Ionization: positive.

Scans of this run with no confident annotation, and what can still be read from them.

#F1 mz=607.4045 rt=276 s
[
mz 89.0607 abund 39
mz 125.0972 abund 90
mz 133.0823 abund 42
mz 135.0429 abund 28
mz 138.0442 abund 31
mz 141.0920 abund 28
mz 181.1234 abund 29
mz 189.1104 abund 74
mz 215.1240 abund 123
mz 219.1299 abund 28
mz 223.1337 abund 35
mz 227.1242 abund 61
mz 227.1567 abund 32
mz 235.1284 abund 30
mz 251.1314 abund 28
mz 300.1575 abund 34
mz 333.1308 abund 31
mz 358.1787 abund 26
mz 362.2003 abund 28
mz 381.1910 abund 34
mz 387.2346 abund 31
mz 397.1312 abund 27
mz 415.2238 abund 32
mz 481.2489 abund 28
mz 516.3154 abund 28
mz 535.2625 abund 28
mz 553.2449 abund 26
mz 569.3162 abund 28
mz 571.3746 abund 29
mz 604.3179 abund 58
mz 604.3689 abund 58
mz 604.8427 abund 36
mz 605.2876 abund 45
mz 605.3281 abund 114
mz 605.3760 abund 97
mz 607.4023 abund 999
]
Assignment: Best ion formula, uncertain: C29H60NaO11+. This ion alone may not settle the call.

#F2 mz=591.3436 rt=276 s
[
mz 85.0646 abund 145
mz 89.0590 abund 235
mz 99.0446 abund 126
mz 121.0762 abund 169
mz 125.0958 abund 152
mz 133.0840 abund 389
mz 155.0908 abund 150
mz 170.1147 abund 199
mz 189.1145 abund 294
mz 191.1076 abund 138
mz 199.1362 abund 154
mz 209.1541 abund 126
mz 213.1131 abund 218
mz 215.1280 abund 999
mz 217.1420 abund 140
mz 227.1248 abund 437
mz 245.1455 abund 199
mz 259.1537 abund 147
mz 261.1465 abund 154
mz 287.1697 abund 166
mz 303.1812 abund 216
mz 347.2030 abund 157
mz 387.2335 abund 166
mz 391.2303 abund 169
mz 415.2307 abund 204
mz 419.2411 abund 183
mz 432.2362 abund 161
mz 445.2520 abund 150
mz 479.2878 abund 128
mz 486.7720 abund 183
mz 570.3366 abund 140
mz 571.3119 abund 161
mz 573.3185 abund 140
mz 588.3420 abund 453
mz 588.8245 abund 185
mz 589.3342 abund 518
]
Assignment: Small ions: 121.0762 C7H9N2+, 99.0446 C5H7O2+, 89.0590 C4H9O2+, 85.0646 C5H9O+.

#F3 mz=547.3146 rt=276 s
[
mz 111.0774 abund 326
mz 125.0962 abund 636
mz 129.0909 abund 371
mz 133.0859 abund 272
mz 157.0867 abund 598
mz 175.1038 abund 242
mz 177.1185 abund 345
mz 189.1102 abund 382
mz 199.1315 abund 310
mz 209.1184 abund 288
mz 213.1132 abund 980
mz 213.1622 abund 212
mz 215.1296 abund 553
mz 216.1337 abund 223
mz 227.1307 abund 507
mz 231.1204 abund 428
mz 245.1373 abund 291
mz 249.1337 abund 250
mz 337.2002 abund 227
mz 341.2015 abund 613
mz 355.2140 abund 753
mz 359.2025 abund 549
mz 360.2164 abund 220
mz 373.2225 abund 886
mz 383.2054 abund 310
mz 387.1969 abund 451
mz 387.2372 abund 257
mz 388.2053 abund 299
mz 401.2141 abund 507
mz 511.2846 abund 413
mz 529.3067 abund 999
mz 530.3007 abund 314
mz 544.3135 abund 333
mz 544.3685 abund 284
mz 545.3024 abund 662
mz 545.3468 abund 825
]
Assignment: Small ions: 133.0859 C6H13O3+, 129.0909 C7H13O2+, 125.0962 C8H13O+.

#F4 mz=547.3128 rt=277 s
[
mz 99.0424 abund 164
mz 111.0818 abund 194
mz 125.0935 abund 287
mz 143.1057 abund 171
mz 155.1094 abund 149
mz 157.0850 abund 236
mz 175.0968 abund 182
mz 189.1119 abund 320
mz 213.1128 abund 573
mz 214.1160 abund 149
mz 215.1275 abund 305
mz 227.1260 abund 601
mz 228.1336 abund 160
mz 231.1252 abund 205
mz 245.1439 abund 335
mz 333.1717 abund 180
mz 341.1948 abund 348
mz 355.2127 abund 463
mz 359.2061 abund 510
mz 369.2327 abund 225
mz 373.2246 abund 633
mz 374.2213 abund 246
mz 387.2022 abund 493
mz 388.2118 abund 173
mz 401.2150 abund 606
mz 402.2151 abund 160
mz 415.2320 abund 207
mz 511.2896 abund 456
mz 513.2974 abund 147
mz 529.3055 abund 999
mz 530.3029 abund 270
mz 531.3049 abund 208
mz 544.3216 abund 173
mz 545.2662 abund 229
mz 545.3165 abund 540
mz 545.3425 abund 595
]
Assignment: Not annotated.

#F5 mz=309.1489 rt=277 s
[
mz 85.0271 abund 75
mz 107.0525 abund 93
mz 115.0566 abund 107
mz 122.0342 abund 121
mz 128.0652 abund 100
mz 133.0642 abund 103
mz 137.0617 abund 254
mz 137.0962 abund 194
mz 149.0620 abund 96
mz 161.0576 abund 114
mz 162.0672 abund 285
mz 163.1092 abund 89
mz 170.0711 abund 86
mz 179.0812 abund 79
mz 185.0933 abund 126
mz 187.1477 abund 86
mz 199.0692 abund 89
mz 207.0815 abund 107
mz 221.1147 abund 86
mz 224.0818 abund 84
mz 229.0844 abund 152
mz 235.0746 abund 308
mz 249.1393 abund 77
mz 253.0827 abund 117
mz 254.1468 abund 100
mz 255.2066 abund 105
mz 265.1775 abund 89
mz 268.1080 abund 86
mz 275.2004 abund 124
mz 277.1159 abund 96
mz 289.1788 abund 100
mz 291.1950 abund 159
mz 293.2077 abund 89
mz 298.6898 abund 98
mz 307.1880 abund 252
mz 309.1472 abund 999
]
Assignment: Best ion formula, uncertain: C20H21O3+.

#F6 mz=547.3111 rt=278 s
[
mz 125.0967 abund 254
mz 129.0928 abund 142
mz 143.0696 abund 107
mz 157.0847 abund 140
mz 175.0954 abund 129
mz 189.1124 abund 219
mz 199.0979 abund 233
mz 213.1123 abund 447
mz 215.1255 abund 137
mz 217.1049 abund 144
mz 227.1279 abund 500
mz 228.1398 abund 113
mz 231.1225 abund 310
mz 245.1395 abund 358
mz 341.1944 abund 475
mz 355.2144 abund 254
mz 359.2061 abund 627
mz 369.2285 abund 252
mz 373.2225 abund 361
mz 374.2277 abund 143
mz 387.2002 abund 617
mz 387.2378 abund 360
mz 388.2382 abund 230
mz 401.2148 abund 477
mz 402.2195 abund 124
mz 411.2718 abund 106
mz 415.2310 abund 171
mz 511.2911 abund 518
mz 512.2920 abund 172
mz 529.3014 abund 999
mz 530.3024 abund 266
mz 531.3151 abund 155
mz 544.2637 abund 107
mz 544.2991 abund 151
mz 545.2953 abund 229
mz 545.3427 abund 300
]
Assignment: Best ion formula, uncertain: C27H47O11+. Confidence 0.59.
Peak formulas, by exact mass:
529.3014: C27H45O10+
511.2911: C27H43O9+
415.2310: C21H35O8+
387.2378: C20H35O7+
387.2002: C19H31O8+
373.2225: C19H33O7+
369.2285: C20H33O6+
359.2061: C18H31O7+
341.1944: C18H29O6+
231.1225: C11H19O5+
227.1279: C12H19O4+
213.1123: C11H17O4+
189.1124: C9H17O4+
143.0696: C7H11O3+
125.0967: C8H13O+

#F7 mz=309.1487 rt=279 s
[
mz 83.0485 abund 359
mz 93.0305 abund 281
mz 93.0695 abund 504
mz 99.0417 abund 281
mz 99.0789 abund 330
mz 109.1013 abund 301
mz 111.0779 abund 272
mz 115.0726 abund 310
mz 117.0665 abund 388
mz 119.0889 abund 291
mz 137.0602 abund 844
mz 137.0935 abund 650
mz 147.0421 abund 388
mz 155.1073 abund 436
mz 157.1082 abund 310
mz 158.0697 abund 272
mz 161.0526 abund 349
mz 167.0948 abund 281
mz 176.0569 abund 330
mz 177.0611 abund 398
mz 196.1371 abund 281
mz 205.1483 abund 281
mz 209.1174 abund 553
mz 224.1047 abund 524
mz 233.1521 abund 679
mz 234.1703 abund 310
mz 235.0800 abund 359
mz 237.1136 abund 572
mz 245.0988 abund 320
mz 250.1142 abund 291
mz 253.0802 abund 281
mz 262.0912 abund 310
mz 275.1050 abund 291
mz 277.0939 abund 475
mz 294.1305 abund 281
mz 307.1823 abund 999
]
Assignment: Small ions: 157.1082 C6H13N4O+, 155.1073 C9H15O2+, 137.0602 C8H9O2+, 109.1013 C8H13+, 93.0695 C7H9+.

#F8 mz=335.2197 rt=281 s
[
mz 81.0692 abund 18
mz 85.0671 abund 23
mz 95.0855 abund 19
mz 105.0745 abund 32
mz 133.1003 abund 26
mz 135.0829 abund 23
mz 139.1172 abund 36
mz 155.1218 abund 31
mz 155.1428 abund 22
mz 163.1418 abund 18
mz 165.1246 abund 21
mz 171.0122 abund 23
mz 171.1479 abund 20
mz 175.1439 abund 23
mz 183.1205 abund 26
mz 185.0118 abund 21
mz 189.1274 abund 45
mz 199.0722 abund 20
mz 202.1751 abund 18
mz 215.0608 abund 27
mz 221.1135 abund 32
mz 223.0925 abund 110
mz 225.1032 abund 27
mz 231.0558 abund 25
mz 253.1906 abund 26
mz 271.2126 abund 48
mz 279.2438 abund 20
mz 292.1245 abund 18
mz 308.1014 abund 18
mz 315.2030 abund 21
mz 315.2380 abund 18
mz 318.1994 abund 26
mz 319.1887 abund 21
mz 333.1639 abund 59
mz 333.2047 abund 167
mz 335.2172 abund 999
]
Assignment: Small ions: 95.0855 C7H11+, 81.0692 C6H9+.

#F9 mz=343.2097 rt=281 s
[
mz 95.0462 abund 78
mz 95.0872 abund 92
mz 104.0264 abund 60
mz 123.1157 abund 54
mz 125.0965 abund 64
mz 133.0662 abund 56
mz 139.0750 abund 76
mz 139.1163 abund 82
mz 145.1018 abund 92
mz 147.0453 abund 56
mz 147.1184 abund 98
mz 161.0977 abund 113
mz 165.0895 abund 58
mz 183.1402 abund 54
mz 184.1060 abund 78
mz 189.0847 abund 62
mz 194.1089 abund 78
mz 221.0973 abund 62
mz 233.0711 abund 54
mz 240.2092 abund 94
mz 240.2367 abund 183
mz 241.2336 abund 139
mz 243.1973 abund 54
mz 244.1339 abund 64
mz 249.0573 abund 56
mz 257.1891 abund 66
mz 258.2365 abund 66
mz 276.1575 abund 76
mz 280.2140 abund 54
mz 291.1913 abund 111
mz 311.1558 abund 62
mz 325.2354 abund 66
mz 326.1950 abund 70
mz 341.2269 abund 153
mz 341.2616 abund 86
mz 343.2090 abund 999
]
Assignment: Best ion formula, uncertain: C16H32NaO6+. This ion alone may not settle the call.

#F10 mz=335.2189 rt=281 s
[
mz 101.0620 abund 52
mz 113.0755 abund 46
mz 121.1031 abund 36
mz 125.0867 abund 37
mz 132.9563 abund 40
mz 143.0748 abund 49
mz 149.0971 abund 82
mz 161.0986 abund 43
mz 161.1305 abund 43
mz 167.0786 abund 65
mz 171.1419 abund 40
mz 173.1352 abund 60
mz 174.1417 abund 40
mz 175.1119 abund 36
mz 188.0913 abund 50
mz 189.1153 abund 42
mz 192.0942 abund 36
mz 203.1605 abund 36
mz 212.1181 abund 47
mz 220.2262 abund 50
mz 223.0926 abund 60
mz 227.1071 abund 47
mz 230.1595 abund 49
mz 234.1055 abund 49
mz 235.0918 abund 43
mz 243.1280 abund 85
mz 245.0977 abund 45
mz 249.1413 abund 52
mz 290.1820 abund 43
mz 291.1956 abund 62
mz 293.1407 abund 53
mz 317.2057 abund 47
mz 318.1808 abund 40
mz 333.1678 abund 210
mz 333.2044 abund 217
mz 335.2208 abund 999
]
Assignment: Best ion formula, uncertain: C18H32NaO4+. This scan alone may not settle the call.

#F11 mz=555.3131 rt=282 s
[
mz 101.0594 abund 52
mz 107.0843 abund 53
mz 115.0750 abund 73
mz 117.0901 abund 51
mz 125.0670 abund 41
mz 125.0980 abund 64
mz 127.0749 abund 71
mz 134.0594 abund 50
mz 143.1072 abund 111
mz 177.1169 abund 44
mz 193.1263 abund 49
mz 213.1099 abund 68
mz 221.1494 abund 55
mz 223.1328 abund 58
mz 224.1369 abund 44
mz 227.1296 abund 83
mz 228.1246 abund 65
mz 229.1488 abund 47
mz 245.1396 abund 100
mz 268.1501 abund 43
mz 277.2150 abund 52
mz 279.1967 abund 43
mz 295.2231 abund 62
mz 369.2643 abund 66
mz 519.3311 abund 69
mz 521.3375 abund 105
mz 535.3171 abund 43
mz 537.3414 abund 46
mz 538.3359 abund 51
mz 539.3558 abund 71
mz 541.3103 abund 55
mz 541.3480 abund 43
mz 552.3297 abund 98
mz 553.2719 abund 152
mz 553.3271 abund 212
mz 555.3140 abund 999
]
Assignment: Best ion formula, uncertain: C27H48NaO10+. This ion alone may not settle the call.

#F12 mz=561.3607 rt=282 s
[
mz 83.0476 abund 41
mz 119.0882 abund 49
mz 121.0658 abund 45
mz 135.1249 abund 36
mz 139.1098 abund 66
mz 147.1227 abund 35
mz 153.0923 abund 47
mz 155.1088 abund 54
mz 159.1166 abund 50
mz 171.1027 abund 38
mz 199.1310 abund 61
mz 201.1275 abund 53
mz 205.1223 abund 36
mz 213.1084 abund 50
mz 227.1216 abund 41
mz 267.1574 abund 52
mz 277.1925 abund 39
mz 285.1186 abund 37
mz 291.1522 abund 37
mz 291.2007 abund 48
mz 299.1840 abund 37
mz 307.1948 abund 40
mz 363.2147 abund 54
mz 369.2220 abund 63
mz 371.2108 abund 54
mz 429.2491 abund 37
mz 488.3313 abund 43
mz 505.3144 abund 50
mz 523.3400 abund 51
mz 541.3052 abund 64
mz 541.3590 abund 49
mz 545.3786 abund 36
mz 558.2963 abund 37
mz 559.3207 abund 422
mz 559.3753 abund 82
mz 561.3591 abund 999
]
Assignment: Best ion formula, uncertain: C25H49N6O8+.

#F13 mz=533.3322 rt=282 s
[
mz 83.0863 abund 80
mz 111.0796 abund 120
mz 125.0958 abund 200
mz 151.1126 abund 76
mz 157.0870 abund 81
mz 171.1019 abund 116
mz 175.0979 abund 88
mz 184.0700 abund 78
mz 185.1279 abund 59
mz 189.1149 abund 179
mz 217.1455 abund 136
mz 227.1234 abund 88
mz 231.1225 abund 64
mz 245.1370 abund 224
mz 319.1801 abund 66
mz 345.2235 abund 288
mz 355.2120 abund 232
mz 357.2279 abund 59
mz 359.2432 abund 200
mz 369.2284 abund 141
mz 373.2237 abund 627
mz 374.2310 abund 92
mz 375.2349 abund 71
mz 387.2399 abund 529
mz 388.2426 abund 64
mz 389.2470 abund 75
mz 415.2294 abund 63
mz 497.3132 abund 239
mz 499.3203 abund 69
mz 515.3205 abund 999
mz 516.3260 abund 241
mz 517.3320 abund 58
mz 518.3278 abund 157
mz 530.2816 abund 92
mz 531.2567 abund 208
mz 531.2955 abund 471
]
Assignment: Likely formula C27H48O10 ([M+H]+, ion C27H49O10+).

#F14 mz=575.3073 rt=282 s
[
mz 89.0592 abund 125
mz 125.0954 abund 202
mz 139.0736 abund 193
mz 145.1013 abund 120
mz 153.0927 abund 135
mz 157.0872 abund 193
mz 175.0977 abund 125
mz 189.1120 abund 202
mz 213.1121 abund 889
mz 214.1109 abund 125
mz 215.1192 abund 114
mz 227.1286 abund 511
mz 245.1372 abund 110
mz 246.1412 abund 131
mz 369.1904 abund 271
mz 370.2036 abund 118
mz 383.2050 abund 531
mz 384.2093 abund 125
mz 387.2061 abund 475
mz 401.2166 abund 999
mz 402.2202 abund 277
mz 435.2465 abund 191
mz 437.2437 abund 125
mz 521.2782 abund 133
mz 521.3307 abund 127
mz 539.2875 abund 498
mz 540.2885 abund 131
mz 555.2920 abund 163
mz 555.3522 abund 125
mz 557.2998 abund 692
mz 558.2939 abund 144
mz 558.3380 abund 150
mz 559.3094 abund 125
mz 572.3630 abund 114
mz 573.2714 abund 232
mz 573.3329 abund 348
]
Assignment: Best ion formula, uncertain: C28H47O12+. This scan alone may not settle the call.

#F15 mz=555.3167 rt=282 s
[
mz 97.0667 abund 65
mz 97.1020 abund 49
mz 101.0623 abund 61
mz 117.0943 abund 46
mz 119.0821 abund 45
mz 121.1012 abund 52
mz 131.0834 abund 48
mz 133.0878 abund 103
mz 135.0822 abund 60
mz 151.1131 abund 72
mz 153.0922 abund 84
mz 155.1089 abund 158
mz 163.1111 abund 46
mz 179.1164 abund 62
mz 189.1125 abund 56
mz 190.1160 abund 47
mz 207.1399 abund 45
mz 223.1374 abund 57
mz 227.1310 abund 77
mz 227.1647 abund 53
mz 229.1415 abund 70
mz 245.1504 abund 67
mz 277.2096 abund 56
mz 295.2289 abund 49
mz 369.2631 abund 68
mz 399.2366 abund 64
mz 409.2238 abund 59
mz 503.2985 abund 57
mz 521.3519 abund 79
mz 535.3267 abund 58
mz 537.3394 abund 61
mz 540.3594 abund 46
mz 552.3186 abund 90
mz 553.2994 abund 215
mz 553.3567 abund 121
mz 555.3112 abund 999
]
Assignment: Best ion formula, uncertain: C27H48NaO10+. This ion alone may not settle the call.

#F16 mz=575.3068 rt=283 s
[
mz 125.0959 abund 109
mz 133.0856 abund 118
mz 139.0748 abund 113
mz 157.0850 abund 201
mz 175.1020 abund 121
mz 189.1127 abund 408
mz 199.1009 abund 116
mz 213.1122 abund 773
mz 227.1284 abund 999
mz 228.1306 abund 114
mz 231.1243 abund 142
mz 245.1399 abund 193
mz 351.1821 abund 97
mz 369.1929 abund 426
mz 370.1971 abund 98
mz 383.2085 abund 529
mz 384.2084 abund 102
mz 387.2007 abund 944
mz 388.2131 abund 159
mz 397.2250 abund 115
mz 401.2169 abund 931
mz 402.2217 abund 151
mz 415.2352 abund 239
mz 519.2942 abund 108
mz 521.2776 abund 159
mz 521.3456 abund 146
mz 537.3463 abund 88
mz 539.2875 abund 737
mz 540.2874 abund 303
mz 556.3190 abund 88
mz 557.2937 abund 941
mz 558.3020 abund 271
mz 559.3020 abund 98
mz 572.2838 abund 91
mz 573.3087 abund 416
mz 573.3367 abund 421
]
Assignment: Best ion formula, uncertain: C28H47O12+.
Peak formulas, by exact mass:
558.3020: C28H46O11+•
557.2937: C28H45O11+
539.2875: C28H43O10+
401.2169: C20H33O8+
387.2007: C19H31O8+
227.1284: C12H19O4+
213.1122: C11H17O4+
189.1127: C9H17O4+
157.0850: C8H13O3+
139.0748: C8H11O2+
133.0856: C6H13O3+
125.0959: C8H13O+
